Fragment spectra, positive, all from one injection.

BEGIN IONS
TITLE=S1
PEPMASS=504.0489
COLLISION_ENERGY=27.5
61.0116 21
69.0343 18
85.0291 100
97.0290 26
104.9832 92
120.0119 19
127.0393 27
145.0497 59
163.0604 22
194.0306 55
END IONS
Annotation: Small ions: 163.0604 C6H11O5+, 145.0497 C6H9O4+, 127.0393 C6H7O3+, 97.0290 C5H5O2+.

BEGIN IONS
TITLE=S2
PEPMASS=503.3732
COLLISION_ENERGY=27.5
55.0551 15 C4H7+
67.0551 58 C5H7+
79.0550 34 C6H7+
81.0706 100 C6H9+
91.0547 21 C7H7+
93.0705 29 C7H9+
95.0861 19 C7H11+
107.0860 16 C8H11+
133.1014 15 C10H13+
503.3738 71 C31H51O5+ (precursor)
END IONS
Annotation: Best ion formula, uncertain: C31H51O5+.

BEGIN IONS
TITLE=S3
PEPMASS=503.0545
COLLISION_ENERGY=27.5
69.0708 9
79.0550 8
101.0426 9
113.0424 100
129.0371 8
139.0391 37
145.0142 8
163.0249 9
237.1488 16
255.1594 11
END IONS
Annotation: Small ions: 139.0391 C7H7O3+.

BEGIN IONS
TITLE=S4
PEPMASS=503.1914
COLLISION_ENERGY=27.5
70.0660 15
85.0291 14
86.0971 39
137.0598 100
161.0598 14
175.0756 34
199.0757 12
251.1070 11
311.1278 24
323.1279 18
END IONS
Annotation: Neutral losses: C6H12O6 to 323.1279. Small ions: 137.0598 C8H9O2+.

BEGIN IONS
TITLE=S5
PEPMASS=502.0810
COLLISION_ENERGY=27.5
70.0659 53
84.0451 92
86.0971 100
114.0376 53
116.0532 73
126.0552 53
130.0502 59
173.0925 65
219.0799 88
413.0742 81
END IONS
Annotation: Small ions: 173.0925 C7H13N2O3+, 130.0502 C5H8NO3+, 126.0552 C6H8NO2+.

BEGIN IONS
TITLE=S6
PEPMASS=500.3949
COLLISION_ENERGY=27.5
55.0552 26 C4H7+
67.0551 100 C5H7+
69.0707 30 C5H9+
81.0706 19 C6H9+
83.0862 29 C6H11+
109.1016 83 C8H13+
173.1174 29 C9H17O3+
229.1438 95 C12H21O4+
311.2582 82 C19H35O3+
465.3581 61 C28H49O5+ (loss of H2O + NH3)
END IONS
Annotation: Likely formula C28H50O6 ([M+NH4]+, ion C28H54NO6+). Class: Glycerolipids.

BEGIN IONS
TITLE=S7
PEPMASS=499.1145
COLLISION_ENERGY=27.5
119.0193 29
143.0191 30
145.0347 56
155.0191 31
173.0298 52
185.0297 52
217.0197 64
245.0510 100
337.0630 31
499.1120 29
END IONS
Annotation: Neutral losses: C6H10O5 to 337.0630. Ranked ion formulas (unconfirmed): C22H24N2NaO8S+, score 0.21.

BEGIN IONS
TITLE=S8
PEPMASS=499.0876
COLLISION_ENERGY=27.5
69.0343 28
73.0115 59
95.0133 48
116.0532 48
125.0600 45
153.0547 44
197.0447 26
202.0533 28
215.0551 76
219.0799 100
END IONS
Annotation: Reads as metal adduct ion.

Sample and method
Source given for the study: Allium macrostemon
MS platform: Q Exactive
Dataset: Reference metabolome of Allium macrostemon, several tissues, redundant spectra removed
